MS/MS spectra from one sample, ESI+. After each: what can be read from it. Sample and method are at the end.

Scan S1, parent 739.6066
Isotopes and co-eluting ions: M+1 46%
381.295|100 = C21H42NaO4+
ID: Ion formula probably C42H84NaO8+. This scan alone may not settle the call. Estimated probability 0.79. Retention 7.3 min. Energy setting: 27.

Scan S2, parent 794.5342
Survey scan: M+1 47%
86.096|3;
184.072|100 = C5H15NO4P+;
794.530|4 = C44H77NO9P+ (precursor)
ID: Likely the lipid PC 36:6;O (C44H76NO9P, [M+H]+). Estimated probability 0.87. Retention 7.3 min. Energy setting: 27.

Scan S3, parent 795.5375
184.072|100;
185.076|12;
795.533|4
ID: Likely the lipid PC 36:6;O (C44H76NO9P, [M+H]+). What was isolated is the M+1 isotope of that ion. Estimated probability 0.75. Retention 7.3 min. Energy setting: 27.

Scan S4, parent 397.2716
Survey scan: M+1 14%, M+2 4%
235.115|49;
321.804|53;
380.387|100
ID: Ion formula C21H42KO4+; adduct and structure open. This ion alone may not settle the call. Some main peaks are unassigned, so the spectrum may be mixed. Retention 7.4 min. Energy setting: 27.

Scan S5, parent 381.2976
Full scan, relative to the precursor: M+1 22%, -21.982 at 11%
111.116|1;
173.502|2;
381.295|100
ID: Ion formula C21H42NaO4+; adduct and structure open. This ion alone may not settle the call. Retention 7.4 min. Energy setting: 27.

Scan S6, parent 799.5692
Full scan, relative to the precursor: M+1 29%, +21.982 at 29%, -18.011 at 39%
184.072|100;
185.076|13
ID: Likely the lipid PC 36:4;O (C44H80NO9P, [M+H]+). What was isolated is the M+1 isotope of that ion. Estimated probability 0.75. Retention 7.4 min. Energy setting: 27.

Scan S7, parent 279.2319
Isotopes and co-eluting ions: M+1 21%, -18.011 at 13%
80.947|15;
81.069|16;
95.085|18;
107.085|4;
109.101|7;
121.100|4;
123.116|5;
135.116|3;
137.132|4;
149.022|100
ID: Ion formula C18H31O2+; adduct and structure open. Some main peaks are unassigned, so the spectrum may be mixed. Retention 7.5 min. Energy setting: 27.

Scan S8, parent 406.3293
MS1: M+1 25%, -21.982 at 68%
360.321|100 = C22H43NNaO+ (CH2O2 lost);
406.326|64 = C23H45NNaO3+ (precursor)
ID: Ion formula C23H45NNaO3+; adduct and structure open. This scan alone may not settle the call. Estimated probability 0.90. Retention 7.5 min. Energy setting: 27.
Candidates for C23H45NO3 [M+Na]+, with the chance of each: 0.09 Serinolamide A, CCCCCCCCCCCCCC=CCCC(=O)N(C)C(CO)COC; 0.03 11-(dodecanoylamino)undecanoic acid, CCCCCCCCCCCC(=O)NCCCCCCCCCCC(=O)O; 0.88 none of these

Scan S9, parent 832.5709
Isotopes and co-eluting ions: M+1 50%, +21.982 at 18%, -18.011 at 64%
86.096|3;
184.072|100 = C5H15NO4P+
ID: Ion formula probably C44H83NO11P+. Class: Glycerophospholipids. Estimated probability 0.72. Retention 7.5 min. Energy setting: 27.

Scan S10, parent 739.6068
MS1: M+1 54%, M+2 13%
381.295|100 = C21H42NaO4+
ID: Ion formula probably C42H84NaO8+. This scan alone may not settle the call. Estimated probability 0.79. Retention 7.5 min. Energy setting: 27.

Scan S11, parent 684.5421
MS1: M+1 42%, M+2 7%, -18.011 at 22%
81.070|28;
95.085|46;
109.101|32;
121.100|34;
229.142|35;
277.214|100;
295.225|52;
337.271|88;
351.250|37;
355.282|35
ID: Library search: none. Formula candidates: C39H74NO8+, score 0.81. If C39H74NO8+: peaks explained: 355.282 C21H39O4+, 351.250 C21H35O4+, 337.271 C21H37O3+, 295.225 C18H31O3+, 277.214 C18H29O2+, 229.142 C12H21O4+, 121.100 C9H13+, 109.101 C8H13+, 95.085 C7H11+, 81.070 C6H9+. Retention 7.5 min. Energy setting: 27.

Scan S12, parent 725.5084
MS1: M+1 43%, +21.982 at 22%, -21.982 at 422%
147.076|2 = C5H11N2O3+;
427.255|2;
429.271|2;
445.264|8 = C23H38N2NaO5+;
578.449|2;
597.444|1;
680.479|2;
707.487|2;
708.477|5 = C41H67NNaO7+ (NH3 lost);
725.503|100 = C41H70N2NaO7+ (precursor)
ID: Likely formula C41H70N2O7 ([M+Na]+, ion C41H70N2NaO7+). Estimated probability 0.75. Retention 7.5 min. Energy setting: 27.

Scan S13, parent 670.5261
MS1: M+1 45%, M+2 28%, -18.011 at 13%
81.069|51 = C6H9+;
95.085|58 = C7H11+;
109.100|35 = C8H13+;
123.116|32 = C9H15+;
137.132|27 = C10H17+;
173.131|29 = C13H17+;
243.209|29 = C18H27+;
277.215|51 = C18H29O2+;
293.245|100 = C19H33O2+;
337.272|30 = C21H37O3+
ID: Likely formula C38H68O8 ([M+NH4]+, ion C38H72NO8+). Estimated probability 0.75. Retention 7.5 min. Energy setting: 27.

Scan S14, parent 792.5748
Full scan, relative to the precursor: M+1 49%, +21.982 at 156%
184.072|100 = C5H15NO4P+;
185.076|5;
792.570|4 = C42H83NO10P+ (precursor)
ID: A weak lead: PC 34:1;O2, C42H82NO10P, [M+H]+. The call may need more than this one scan. Estimated probability 0.55. Retention 7.5 min. Energy setting: 27.

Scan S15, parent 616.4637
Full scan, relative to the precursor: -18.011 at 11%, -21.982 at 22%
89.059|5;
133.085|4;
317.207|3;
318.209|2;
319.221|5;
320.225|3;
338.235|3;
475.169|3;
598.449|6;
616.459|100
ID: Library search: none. No confident formula. Neutral losses: H2O to 598.449. By mass alone: 133.085 C6H13O3+, 89.059 C4H9O2+. Commonly read as 133.085 (polyethylene glycol unit), 89.059 (polyethylene glycol unit), though other structures fit. Retention 7.5 min. Energy setting: 27.

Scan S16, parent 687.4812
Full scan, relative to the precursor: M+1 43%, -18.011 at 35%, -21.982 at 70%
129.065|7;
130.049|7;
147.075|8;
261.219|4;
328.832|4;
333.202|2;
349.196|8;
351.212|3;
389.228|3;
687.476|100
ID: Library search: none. No confident formula. By mass alone: 147.075 C5H11N2O3+, 130.049 C5H8NO3+, 129.065 C5H9N2O2+. Retention 7.6 min. Energy setting: 27.

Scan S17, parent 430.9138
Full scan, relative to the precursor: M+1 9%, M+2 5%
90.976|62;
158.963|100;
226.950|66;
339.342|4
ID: Probably not a sample metabolite as such: salt cluster ion, C6H6O12Na7+. Estimated probability 0.84. Retention 7.6 min. Energy setting: 27.

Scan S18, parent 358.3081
81.070|31 = C6H9+;
95.085|31 = C7H11+;
109.101|100 = C8H13+;
110.104|52;
121.100|19 = C9H13+;
123.116|18 = C9H15+;
127.111|22 = C8H15O+;
136.119|18;
148.841|25;
358.308|35 = C22H41NNaO+ (precursor)
ID: Likely the lipid FA 22:2 amide (C22H41NO, [M+Na]+). This ion alone may not settle the call. Estimated probability 0.89. The spectrum may be mixed. Retention 7.6 min. Energy setting: 27.

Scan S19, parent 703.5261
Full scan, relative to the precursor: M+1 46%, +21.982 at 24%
84.044|28 = C4H6NO+;
101.070|19 = C4H9N2O+;
102.054|17 = C4H8NO2+;
129.065|100 = C5H9N2O2+;
130.049|84 = C5H8NO3+;
135.116|15 = C10H15+;
147.075|97 = C5H11N2O3+;
241.193|17 = C18H25+;
259.204|54 = C18H27O+;
277.214|55 = C18H29O2+
ID: Likely formula C41H70N2O7 ([M+H]+, ion C41H71N2O7+). This ion alone may not settle the call. Estimated probability 0.72. Retention 7.6 min. Energy setting: 27.

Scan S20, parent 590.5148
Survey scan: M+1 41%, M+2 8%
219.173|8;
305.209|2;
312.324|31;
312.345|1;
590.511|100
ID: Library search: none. Formula candidates: C37H68NO4+, score 0.82. If C37H68NO4+: fragment formulas: 312.324 C20H42NO+, 305.209 C19H29O3+, 219.173 C15H23O+. Retention 7.6 min. Energy setting: 27.

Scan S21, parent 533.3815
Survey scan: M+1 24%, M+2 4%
89.059|5;
133.085|4;
177.111|2;
195.098|12 = C9H16NaO3+;
251.123|4 = C12H20NaO4+;
339.287|3 = C21H39O3+;
359.310|1;
461.846|1;
465.244|1;
533.378|100 = C30H54NaO6+ (precursor)
ID: Ion formula probably C30H54NaO6+. Retention 7.6 min. Energy setting: 27.

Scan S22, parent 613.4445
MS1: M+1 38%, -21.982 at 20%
280.234|3;
317.207|15 = C18H30NaO3+;
319.223|9 = C18H32NaO3+;
333.201|10 = C18H30NaO4+;
335.217|84 = C18H32NaO4+;
595.428|12 = C36H60NaO5+ (H2O lost);
613.439|100 = C36H62NaO6+ (precursor)
ID: Ion formula probably C36H62NaO6+. Estimated probability 0.50. Retention 7.6 min. Energy setting: 27.

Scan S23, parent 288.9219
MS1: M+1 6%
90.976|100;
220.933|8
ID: Likely inorganic or metal-containing ion. Estimated probability 0.65. Retention 7.6 min. Energy setting: 27.

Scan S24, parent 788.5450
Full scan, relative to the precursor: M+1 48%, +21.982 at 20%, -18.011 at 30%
86.096|3;
184.072|100 = C5H15NO4P+;
788.538|5 = C42H79NO10P+ (precursor)
ID: Likely the lipid PS 36:2 (C42H78NO10P, [M+H]+). Estimated probability 0.84. Retention 7.6 min. Energy setting: 27.

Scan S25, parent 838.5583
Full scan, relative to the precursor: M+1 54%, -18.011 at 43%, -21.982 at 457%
86.096|7 = C5H12N+;
184.072|9;
655.486|100;
779.477|30 = C41H73NaO10P+ (C3H9N lost);
838.552|10 = C44H82NNaO10P+ (precursor)
ID: Likely the lipid PC 36:3;O2 (C44H82NO10P, [M+Na]+). This ion alone may not settle the call. Estimated probability 0.79. Retention 7.6 min. Energy setting: 27.

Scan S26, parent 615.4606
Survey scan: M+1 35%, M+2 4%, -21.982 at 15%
89.059|4;
133.085|5;
177.111|2;
317.206|5 = C18H30NaO3+;
319.222|6 = C18H32NaO3+;
321.238|3 = C18H34NaO3+;
335.217|10 = C18H32NaO4+;
337.233|16 = C18H34NaO4+;
597.445|4 = C36H62NaO5+ (H2O lost);
615.456|100 = C36H64NaO6+ (precursor)
ID: Ion formula probably C36H64NaO6+. Estimated probability 0.53. Retention 7.6 min. Energy setting: 27.

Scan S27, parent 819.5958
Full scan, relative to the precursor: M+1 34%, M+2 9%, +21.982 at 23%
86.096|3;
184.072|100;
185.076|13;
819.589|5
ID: Likely the lipid PC 36:2;O2 (C44H84NO10P, [M+H]+). What was isolated is the M+1 isotope of that ion. Estimated probability 0.76. Retention 7.6 min. Energy setting: 27.

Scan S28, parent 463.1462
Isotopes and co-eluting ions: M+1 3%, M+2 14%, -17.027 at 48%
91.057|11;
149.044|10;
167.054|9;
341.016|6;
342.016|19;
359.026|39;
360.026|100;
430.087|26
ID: Likely siloxane background ion. Estimated probability 0.95. Retention 7.6 min. Energy setting: 27.

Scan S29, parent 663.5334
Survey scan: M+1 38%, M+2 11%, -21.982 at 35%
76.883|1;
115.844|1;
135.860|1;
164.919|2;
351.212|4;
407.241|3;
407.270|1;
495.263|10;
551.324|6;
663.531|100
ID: Ion formula probably C42H72NaO4+. This ion alone may not settle the call. Retention 7.6 min. Energy setting: 27.

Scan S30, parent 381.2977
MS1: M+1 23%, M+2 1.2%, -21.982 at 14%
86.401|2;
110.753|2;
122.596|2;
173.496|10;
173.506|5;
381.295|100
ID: Ion formula C21H42NaO4+; adduct and structure open. This ion alone may not settle the call. Retention 7.7 min. Energy setting: 27.

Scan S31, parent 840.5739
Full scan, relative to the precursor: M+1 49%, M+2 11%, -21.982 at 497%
86.096|6 = C5H12N+;
184.072|10;
657.501|100;
781.493|19 = C41H75NaO10P+ (C3H9N lost);
840.566|11 = C44H84NNaO10P+ (precursor)
ID: Likely the lipid PC 36:2;O2 (C44H84NO10P, [M+Na]+). This ion alone may not settle the call. Estimated probability 0.75. Retention 7.7 min. Energy setting: 27.

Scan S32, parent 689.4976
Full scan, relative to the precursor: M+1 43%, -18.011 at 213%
89.059|3;
133.085|2;
177.111|1;
335.218|5 = C18H32NaO4+;
351.212|5 = C18H32NaO5+;
353.228|2 = C18H34NaO5+;
391.244|4 = C21H36NaO5+;
406.027|1;
407.239|1;
689.492|100 = C39H70NaO8+ (precursor)
ID: Ion formula probably C39H70NaO8+. The call may need more than this one scan. Estimated probability 0.53. Retention 7.7 min. Energy setting: 27.

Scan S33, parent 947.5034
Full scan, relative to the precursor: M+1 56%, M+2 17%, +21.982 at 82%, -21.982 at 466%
164.919|3;
232.906|6;
256.957|6 = C3H8NaO8P2+;
274.967|100 = C3H10NaO9P2+;
300.894|4;
337.271|90 = C21H37O3+;
611.232|32 = C24H46NaO12P2+
ID: [M+Na]+ of C45H82O15P2; a weak lead is CCCCCC=CCC=CCCCCCCCC(=O)OCC(O)COP(=O)(O)OCC(O)COP(=O)(O)OCC(O)COC(=O)CCCCCCCC=CCC=CCCCCC or something close to it. Estimated probability 0.65. Retention 7.7 min. Energy setting: 27.
Candidates for C45H82O15P2 [M+Na]+, with the chance of each: 0.65 CCCCCC=CCC=CCCCCCCCC(=O)OCC(O)COP(=O)(O)OCC(O)COP(=O)(O)OCC(O)COC(=O)CCCCCCCC=CCC=CCCCCC; 0.35 none of these

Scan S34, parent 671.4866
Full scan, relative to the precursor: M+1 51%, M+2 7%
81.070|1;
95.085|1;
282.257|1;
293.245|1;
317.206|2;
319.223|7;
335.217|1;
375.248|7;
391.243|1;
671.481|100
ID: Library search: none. Formula candidates: C39H68NaO7+, score 0.56. The first would be C39H68O7 as [M+Na]+. If C39H68NaO7+: peaks explained: 391.243 C21H36NaO5+, 375.248 C21H36NaO4+, 335.217 C18H32NaO4+, 319.223 C18H32NaO3+, 317.206 C18H30NaO3+, 293.245 C19H33O2+, 95.085 C7H11+, 81.070 C6H9+. Retention 7.7 min. Energy setting: 27.

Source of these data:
Source: Helicoverpa armigera
MS platform: Thermo Fusion Tribrid Orbitrap
Treatment: artificial diet (control)
Method: positive mode
Medium: artificial diet
Material: whole larvae
Time: early response (0.5-6 h)
Run details: sample source: Early
Title: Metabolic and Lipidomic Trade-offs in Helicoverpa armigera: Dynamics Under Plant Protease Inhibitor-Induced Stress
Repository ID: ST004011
